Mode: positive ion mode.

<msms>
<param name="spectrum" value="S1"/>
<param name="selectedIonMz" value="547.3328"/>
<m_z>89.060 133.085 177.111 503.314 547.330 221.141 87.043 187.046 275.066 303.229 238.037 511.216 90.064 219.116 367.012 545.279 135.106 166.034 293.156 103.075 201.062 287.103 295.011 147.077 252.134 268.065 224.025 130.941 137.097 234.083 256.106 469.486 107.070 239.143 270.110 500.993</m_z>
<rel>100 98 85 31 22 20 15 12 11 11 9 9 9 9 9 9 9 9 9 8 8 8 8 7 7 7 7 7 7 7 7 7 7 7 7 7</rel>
<annotation>"C4H9O2+ (*CCOCCO)" "C6H13O3+ (*CCOCCOCCO)" "C8H17O4+ (*CCOCCOCCOCCO)" "" "C24H51O13+ precursor" "" "C4H7O2+" "" "" "" "" "" "" "C17H15+" "" "" "" "" "" "C5H11O2+" "" "" "" "" "" "" "" "" "" "" "" "" "C4H11O3+ (*OCCOCCO)" "C17H19O+" "" ""</annotation>
</msms>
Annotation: [M+H]+ of C24H50O13, probably dodecaethylene glycol, OCCOCCOCCOCCOCCOCCOCCOCCOCCOCCOCCOCCO. Likely class: Organooxygen compounds. Retention 1.2 min.
Possible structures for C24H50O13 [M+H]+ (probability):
0.83 dodecaethylene glycol, OCCOCCOCCOCCOCCOCCOCCOCCOCCOCCOCCOCCO
0.07 OCCOCCOCCOCCOCCOCCCCOCCOCCOCCOCCOCCOO
0.10 not listed

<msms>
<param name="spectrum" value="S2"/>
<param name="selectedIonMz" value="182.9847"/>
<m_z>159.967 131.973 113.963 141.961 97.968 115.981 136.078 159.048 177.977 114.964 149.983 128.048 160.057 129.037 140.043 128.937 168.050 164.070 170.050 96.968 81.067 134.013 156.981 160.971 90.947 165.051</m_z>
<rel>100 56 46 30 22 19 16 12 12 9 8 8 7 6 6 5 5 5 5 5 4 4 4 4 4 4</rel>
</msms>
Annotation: Reads as inorganic or metal-containing ion. Retention 1.2 min.

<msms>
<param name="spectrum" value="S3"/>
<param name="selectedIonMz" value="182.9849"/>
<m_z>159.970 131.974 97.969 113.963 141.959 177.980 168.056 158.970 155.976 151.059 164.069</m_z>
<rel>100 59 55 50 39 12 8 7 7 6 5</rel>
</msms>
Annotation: Reads as inorganic or metal-containing ion. Retention 1.2 min.

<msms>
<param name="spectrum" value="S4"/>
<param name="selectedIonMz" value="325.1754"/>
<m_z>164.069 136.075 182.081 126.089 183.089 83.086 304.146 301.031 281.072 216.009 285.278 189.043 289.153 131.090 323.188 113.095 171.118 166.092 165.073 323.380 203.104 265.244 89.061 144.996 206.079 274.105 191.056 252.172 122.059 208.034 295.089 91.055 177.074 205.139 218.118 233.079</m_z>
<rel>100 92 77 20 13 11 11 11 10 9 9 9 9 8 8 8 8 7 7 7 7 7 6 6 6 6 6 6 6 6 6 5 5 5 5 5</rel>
<annotation>"" "C8H10NO+" "C9H12NO3+" "" "C9H13NO3+•" "" "" "" "" "" "" "" "" "" "" "" "" "" "" "" "" "" "" "" "" "" "" "" "" "" "" "C7H7+" "" "" "C13H16NO2+" ""</annotation>
</msms>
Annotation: Ion formula probably C16H25N2O5+. Retention 1.2 min.

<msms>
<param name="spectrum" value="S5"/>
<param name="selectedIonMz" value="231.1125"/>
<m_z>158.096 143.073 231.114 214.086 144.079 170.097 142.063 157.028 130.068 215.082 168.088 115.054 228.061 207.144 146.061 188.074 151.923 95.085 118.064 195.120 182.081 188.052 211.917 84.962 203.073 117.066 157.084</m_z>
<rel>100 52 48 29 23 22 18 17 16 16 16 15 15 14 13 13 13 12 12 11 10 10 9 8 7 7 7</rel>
<annotation>"C11H12N+ (C2H3NO2 lost)" "C10H9N+•" "C13H15N2O2+ precursor" "C13H12NO2+ (NH3 lost)" "" "C12H12N+ (CH3NO2 lost)" "" "" "" "C12H11N2O2+ (CH4 lost)" "" "C9H7+" "" "" "C9H8NO+ (C4H7NO lost)" "" "" "C7H11+" "C8H8N+" "" "" "" "" "" "" "C4H9N2O2+" ""</annotation>
</msms>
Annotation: Tentatively Tetrahydroharman-3-carboxylic acid, CC1NC(C(=O)O)Cc2c1[nH]c1ccccc21 (C13H14N2O2, [M+H]+). Retention 1.2 min.
Possible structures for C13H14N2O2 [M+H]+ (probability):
0.60 Tetrahydroharman-3-carboxylic acid, CC1NC(C(=O)O)Cc2c1[nH]c1ccccc21
0.40 not listed

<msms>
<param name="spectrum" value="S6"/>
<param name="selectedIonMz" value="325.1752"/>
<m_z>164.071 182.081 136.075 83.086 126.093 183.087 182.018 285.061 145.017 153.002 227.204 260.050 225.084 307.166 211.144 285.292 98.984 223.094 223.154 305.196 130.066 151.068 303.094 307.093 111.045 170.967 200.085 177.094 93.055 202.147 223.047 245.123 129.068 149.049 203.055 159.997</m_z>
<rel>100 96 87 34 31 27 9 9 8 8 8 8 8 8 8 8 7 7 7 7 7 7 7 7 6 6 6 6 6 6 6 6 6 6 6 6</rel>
<annotation>"C9H10NO2+" "C9H12NO3+" "C8H10NO+" "C6H11+" "" "" "" "" "" "" "" "" "" "" "C11H19N2O2+" "" "" "" "" "" "" "" "" "" "" "" "" "" "C3H9O3+" "" "" "" "" "" "" ""</annotation>
</msms>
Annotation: Ion formula probably C16H25N2O5+. Retention 1.3 min.

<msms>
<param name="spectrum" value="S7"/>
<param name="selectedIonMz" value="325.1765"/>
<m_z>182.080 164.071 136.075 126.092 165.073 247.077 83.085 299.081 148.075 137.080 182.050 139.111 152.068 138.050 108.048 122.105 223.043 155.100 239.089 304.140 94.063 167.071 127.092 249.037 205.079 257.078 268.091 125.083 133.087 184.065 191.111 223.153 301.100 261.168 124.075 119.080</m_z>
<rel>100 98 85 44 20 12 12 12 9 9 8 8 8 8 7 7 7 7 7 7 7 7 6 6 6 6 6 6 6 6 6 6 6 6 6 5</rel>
<annotation>"C9H12NO3+" "C9H10NO2+" "C8H10NO+" "C7H12NO+" "" "" "C6H11+" "" "C9H10NO+" "" "" "C9H15O+" "" "" "" "" "" "" "" "" "" "" "" "" "" "" "" "" "" "" "" "" "" "" "C7H10NO+" ""</annotation>
</msms>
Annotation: Ion formula probably C16H25N2O5+. A better scan would help confirm this. Retention 1.3 min.

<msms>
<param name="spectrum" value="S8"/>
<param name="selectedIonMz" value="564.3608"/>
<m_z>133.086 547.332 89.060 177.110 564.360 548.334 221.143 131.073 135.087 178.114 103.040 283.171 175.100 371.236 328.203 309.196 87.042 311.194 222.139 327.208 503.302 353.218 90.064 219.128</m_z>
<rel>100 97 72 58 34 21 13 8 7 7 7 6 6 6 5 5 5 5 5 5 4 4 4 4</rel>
<annotation>"C6H13O3+" "C24H51O13+ (NH3 lost)" "C4H9O2+" "" "C24H54NO13+ precursor" "" "" "" "" "" "" "" "" "" "" "" "" "" "" "" "" "" "" ""</annotation>
</msms>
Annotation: Tentatively dodecaethylene glycol, OCCOCCOCCOCCOCCOCCOCCOCCOCCOCCOCCOCCO (C24H50O13, [M+NH4]+). A better scan would help confirm this. Retention 1.3 min.
Possible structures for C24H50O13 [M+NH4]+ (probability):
0.66 dodecaethylene glycol, OCCOCCOCCOCCOCCOCCOCCOCCOCCOCCOCCOCCO
0.34 not listed

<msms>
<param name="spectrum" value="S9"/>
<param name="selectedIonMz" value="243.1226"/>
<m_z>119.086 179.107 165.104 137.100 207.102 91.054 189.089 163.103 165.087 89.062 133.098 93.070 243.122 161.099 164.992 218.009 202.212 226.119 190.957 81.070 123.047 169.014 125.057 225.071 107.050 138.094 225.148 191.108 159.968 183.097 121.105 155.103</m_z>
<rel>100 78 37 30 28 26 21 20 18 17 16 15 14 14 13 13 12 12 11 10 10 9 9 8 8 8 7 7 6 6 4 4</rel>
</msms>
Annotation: Likely formula C12H18O5 ([M+H]+, ion C12H19O5+). Retention 1.3 min.

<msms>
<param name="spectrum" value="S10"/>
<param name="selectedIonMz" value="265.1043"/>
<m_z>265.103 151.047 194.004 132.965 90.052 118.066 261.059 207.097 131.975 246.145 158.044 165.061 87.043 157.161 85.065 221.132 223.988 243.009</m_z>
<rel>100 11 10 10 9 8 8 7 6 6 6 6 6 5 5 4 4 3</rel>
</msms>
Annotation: Ion formula probably C12H18NaO5+. This ion alone may not settle the call. Retention 1.3 min.

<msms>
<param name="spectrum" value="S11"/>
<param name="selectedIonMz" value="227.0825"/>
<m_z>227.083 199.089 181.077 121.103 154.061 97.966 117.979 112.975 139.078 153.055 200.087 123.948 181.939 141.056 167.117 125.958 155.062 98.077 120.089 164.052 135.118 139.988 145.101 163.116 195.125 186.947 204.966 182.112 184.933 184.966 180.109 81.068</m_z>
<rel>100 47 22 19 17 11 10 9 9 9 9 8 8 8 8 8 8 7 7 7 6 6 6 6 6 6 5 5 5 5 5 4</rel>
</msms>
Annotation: Losses from the precursor: CH2O2 to 181.077. Low-mass fragments fit 167.117 C9H15N2O+, 145.101 C11H13+. Retention 1.3 min.

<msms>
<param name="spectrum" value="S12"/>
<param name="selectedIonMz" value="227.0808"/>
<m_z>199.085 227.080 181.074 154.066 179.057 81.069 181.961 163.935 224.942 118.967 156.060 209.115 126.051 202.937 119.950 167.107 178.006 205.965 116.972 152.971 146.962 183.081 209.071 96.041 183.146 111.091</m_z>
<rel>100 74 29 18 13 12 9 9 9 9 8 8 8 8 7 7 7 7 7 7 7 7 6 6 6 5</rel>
<annotation>"C12H11N2O+ (CO lost)" "C13H11N2O2+ precursor" "" "C11H8N+ (C2H3NO2 lost)" "" "" "" "" "" "" "" "" "" "" "" "" "" "" "" "" "" "" "C13H9N2O+ (H2O lost)" "" "" ""</annotation>
</msms>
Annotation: Likely formula C13H10N2O2 ([M+H]+, ion C13H11N2O2+). A better scan would help confirm this. Retention 1.4 min.

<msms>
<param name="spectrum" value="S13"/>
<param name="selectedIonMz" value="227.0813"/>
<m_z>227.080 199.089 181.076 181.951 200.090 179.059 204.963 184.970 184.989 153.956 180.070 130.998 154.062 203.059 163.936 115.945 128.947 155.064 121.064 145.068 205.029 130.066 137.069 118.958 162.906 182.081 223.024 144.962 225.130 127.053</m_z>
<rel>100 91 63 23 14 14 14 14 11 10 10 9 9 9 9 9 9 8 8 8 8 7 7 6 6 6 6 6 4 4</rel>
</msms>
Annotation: Ion formula probably C13H11N2O2+. Retention 1.4 min.

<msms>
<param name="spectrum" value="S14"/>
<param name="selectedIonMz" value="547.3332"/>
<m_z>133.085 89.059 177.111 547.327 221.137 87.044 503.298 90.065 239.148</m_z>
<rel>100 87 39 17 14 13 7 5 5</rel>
<annotation>"C6H13O3+" "C4H9O2+" "" "C24H51O13+ precursor" "C10H21O5+" "C4H7O2+" "" "" "C10H23O6+"</annotation>
</msms>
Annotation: Tentatively dodecaethylene glycol, OCCOCCOCCOCCOCCOCCOCCOCCOCCOCCOCCOCCO (C24H50O13, [M+H]+). Likely class: Organooxygen compounds. Retention 1.4 min.
Possible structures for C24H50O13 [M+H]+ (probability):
0.68 dodecaethylene glycol, OCCOCCOCCOCCOCCOCCOCCOCCOCCOCCOCCOCCO
0.32 not listed

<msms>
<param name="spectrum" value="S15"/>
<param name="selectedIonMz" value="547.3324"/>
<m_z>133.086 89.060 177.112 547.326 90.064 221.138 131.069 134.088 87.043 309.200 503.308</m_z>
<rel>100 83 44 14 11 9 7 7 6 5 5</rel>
<annotation>"C6H13O3+" "C4H9O2+" "C8H17O4+" "C24H51O13+ precursor" "" "C10H21O5+" "" "" "C4H7O2+" "" ""</annotation>
</msms>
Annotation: Tentatively dodecaethylene glycol, OCCOCCOCCOCCOCCOCCOCCOCCOCCOCCOCCOCCO (C24H50O13, [M+H]+). Likely class: Organooxygen compounds. Retention 1.5 min.
Possible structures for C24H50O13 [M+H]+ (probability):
0.68 dodecaethylene glycol, OCCOCCOCCOCCOCCOCCOCCOCCOCCOCCOCCOCCO
0.32 not listed

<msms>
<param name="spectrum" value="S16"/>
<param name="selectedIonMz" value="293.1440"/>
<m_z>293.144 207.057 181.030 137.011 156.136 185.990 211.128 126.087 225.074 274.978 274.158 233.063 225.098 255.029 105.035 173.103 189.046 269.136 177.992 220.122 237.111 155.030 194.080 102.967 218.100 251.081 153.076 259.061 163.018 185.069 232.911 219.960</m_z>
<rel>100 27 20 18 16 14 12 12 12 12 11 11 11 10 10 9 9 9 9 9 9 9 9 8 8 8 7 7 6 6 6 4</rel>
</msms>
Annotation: Low-mass fragments fit 173.103 C6H13N4O2+. Retention 1.5 min.

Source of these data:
Species: Homo sapiens
Mass spectrometer: maXis
Study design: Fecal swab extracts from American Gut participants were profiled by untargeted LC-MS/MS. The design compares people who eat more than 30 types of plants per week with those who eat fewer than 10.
Material: feces (swab extract)
Extract: 90% ethanol-water
Dataset: AMG Veg 500 09222016
Repository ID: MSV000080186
